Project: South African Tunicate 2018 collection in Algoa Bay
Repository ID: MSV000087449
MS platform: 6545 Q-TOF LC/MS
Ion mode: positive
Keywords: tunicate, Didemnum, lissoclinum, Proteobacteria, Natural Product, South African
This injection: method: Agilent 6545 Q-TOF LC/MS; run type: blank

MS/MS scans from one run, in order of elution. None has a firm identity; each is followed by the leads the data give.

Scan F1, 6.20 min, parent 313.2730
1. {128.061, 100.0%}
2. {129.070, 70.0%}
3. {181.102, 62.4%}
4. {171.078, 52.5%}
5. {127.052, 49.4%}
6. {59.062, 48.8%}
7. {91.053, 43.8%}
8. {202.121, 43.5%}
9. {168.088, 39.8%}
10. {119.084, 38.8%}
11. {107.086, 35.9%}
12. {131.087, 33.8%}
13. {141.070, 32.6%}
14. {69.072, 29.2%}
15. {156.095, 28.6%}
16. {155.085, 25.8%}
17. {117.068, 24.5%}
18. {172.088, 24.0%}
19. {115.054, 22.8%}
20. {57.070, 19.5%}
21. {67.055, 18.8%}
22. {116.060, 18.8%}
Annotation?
Composition C19H37O3+; not identified further. This scan alone may not settle the call.

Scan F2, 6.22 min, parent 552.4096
1. {171.138, 100.0%} [C10H19O2+]
2. {57.071, 47.4%} [C4H9+]
3. {172.142, 10.8%}
4. {73.027, 10.0%}
5. {372.166, 3.9%}
6. {474.201, 3.1%}
7. {473.197, 3.0%}
8. {421.199, 2.1%}
Which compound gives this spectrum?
Likely formula C28H54O9 ([M+NH4]+, ion C28H58NO9+).
Possible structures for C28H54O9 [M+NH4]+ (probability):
  31% CCCCC(CC)C(=O)OCCOCCOCCOCCOCCOCCOC(=O)C(CC)CCCC
  3% CCCCCCCC(=O)OCCOCCOCCOCCOCCOCCOC(=O)C(CC)CCCC
  66% none of these

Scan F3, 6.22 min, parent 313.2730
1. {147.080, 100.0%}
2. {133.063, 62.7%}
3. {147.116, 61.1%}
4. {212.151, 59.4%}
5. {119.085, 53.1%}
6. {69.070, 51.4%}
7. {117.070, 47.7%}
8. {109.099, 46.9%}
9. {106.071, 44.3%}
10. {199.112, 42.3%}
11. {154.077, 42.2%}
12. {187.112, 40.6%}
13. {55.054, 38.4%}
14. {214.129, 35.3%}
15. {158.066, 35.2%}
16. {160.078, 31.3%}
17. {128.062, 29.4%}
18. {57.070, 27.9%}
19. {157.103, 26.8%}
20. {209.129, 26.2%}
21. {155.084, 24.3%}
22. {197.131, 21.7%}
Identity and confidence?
Best ion formula, uncertain: C19H37O3+.

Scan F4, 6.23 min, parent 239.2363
1. {79.054, 100.0%} [C6H7+]
2. {55.053, 76.2%}
3. {57.070, 52.2%} [C4H9+]
4. {142.073, 31.5%}
5. {55.018, 26.0%} [C3H3O+]
6. {145.101, 24.0%}
7. {143.161, 5.5%}
Identity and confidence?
Best ion formula, uncertain: C16H31O+.
Possible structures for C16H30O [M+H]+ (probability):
  10% 9-hexadecenal, CCCCCCC=CCCCCCCCC=O
  4% 10E-Hexadecenal, CCCCCC=CCCCCCCCCC=O
  86% none of these

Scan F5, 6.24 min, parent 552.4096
1. {57.070, 100.0%} [C4H9+]
2. {171.137, 91.8%} [C10H19O2+]
3. {58.072, 58.2%}
4. {172.141, 34.3%}
5. {101.060, 28.6%} [C5H9O2+]
6. {69.070, 28.1%} [C5H9+]
7. {57.034, 19.1%} [C3H5O+]
8. {89.058, 18.5%}
9. {73.028, 16.5%} [C3H5O2+]
10. {73.881, 5.8%}
11. {502.180, 2.9%}
12. {287.182, 2.3%}
Best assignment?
Best ion formula, uncertain: C28H58NO9+.
Possible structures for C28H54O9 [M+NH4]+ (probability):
  31% CCCCC(CC)C(=O)OCCOCCOCCOCCOCCOCCOC(=O)C(CC)CCCC
  3% CCCCCCCC(=O)OCCOCCOCCOCCOCCOCCOC(=O)C(CC)CCCC
  66% none of these

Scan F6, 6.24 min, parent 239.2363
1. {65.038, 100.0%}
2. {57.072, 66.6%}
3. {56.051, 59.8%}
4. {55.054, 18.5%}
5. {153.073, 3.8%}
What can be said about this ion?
Best ion formula, uncertain: C16H31O+. This scan alone may not settle the call. Some main peaks are unassigned, so the spectrum may be mixed.

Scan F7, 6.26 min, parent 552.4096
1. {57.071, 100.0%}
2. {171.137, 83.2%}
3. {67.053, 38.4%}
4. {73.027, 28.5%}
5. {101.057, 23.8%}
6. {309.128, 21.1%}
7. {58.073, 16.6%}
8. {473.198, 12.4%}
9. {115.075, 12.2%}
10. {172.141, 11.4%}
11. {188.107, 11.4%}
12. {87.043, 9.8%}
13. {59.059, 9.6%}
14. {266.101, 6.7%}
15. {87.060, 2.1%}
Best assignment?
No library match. Formula: undetermined. Small ions: 87.043 C4H7O2+, 67.053 C5H7+.

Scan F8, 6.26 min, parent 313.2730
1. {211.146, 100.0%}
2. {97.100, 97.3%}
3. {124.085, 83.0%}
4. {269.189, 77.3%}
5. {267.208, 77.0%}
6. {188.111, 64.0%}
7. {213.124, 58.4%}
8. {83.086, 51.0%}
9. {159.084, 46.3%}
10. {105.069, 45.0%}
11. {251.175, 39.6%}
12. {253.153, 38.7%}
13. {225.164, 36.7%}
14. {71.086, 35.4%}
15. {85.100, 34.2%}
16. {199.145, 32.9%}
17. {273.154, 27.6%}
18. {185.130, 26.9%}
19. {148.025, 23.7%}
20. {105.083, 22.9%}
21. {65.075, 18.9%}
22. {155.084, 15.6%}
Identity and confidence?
Composition C19H37O3+; not identified further. This scan alone may not settle the call. Some main peaks are unassigned, so the spectrum may be mixed.

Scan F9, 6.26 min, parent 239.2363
1. {57.070, 100.0%} [C4H9+]
2. {167.856, 44.5%}
3. {67.055, 41.8%} [C5H7+]
4. {155.086, 37.4%}
5. {206.899, 29.7%}
6. {71.083, 16.3%}
7. {156.102, 13.5%}
What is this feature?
Composition C16H31O+; not identified further.
Possible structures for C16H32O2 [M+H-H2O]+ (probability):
  29% Palmitic acid, CCCCCCCCCCCCCCCC(=O)O
  71% none of these

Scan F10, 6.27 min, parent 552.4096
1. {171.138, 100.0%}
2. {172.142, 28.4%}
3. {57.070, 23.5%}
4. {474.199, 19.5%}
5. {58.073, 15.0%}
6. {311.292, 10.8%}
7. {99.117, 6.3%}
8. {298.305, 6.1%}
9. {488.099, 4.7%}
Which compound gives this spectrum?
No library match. Formula: undetermined. Small ions: 99.117 C7H15+, 57.070 C4H9+.

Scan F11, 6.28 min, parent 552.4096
1. {57.070, 100.0%} [C4H9+]
2. {171.136, 81.9%}
3. {109.101, 13.3%} [C8H13+]
4. {172.146, 11.5%}
5. {306.979, 8.7%}
6. {405.207, 5.0%}
What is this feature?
Best ion formula, uncertain: C28H58NO9+.
Possible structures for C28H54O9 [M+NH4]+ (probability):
  31% CCCCC(CC)C(=O)OCCOCCOCCOCCOCCOCCOC(=O)C(CC)CCCC
  3% CCCCCCCC(=O)OCCOCCOCCOCCOCCOCCOC(=O)C(CC)CCCC
  66% none of these

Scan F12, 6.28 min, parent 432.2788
1. {89.059, 100.0%} [C4H9O2+]
2. {148.974, 26.7%}
3. {371.120, 11.4%}
4. {302.235, 7.6%}
Annotation?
Tentatively Nonaethylene glycol, OCCOCCOCCOCCOCCOCCOCCOCCOCCO (C18H38O10, [M+NH4]+). This scan alone may not settle the call.
Possible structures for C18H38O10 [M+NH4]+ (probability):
  68% Nonaethylene glycol, OCCOCCOCCOCCOCCOCCOCCOCCOCCO
  32% none of these

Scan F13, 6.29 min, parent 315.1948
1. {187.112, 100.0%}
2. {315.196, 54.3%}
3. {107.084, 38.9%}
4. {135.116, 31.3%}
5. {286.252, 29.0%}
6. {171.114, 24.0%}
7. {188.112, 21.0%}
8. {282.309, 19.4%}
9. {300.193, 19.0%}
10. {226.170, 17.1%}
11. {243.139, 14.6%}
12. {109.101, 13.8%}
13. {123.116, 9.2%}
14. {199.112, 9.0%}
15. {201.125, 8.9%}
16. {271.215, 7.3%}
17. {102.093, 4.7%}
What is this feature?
Composition C20H27O3+; not identified further.

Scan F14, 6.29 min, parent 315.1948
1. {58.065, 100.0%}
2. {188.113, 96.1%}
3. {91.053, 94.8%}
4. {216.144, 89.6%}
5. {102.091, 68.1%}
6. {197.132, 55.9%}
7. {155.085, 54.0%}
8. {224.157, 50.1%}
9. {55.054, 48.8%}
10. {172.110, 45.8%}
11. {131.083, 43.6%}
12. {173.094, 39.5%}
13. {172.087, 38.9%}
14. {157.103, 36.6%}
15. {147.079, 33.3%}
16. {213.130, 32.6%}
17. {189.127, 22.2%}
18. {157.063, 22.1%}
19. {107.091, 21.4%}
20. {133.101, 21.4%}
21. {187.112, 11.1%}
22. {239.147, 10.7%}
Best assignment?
Best ion formula, uncertain: C20H27O3+. Some main peaks are unassigned, so the spectrum may be mixed.

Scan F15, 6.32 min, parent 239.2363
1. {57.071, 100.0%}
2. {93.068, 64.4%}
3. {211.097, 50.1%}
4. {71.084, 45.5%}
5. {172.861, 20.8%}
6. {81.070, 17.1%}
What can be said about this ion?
Composition C16H31O+; not identified further.

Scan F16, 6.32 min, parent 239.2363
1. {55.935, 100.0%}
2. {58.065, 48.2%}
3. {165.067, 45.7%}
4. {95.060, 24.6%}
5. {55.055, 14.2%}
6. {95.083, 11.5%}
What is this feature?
Best ion formula, uncertain: C16H31O+. This scan alone may not settle the call. Some main peaks are unassigned, so the spectrum may be mixed.

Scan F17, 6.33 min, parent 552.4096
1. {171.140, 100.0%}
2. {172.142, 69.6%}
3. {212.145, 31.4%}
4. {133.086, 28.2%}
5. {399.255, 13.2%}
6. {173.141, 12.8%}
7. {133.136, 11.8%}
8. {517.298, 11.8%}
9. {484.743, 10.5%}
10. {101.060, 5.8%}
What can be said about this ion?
Best ion formula, uncertain: C28H58NO9+. This scan alone may not settle the call. Some main peaks are unassigned, so the spectrum may be mixed.

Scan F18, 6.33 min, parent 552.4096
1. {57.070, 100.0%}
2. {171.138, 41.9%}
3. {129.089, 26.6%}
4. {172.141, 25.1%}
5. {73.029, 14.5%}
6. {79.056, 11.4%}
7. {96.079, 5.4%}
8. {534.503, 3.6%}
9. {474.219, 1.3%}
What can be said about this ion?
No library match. Formula: undetermined. Small ions: 171.138 C10H19O2+, 57.070 C4H9+.

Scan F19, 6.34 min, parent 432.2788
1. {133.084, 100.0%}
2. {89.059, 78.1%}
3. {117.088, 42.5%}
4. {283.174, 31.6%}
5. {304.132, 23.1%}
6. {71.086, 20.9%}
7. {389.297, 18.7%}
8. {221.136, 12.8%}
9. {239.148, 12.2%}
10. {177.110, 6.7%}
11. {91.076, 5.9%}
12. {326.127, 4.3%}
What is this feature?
Composition C18H42NO10+; not identified further. This scan alone may not settle the call. Some main peaks are unassigned, so the spectrum may be mixed.

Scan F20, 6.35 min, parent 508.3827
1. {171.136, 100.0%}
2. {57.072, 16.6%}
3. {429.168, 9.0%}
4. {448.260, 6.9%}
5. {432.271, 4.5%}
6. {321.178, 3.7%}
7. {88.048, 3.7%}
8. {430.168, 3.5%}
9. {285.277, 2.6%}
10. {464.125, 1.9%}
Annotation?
Composition C26H54NO8+; not identified further. This scan alone may not settle the call. Some main peaks are unassigned, so the spectrum may be mixed.

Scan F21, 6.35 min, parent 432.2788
1. {89.059, 100.0%} [C4H9O2+ (*CCOCCO)]
2. {133.085, 61.3%} [C6H13O3+ (*CCOCCOCCO)]
3. {177.110, 39.3%}
4. {134.091, 25.9%}
5. {432.281, 10.9%} [precursor]
6. {333.143, 8.0%}
7. {415.250, 7.5%}
8. {351.122, 6.5%}
9. {205.121, 6.0%} [C13H17O2+]
Best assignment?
[M+NH4]+ of C18H38O10, probably Nonaethylene glycol, OCCOCCOCCOCCOCCOCCOCCOCCOCCO. Class: Organooxygen compounds.
Possible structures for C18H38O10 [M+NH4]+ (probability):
  85% Nonaethylene glycol, OCCOCCOCCOCCOCCOCCOCCOCCOCCO
  15% none of these

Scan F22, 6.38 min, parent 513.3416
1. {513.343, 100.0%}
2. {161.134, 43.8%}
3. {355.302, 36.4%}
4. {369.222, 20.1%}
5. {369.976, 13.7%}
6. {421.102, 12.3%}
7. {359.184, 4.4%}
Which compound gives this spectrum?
Best ion formula, uncertain: C26H50NaO8+. This scan alone may not settle the call.
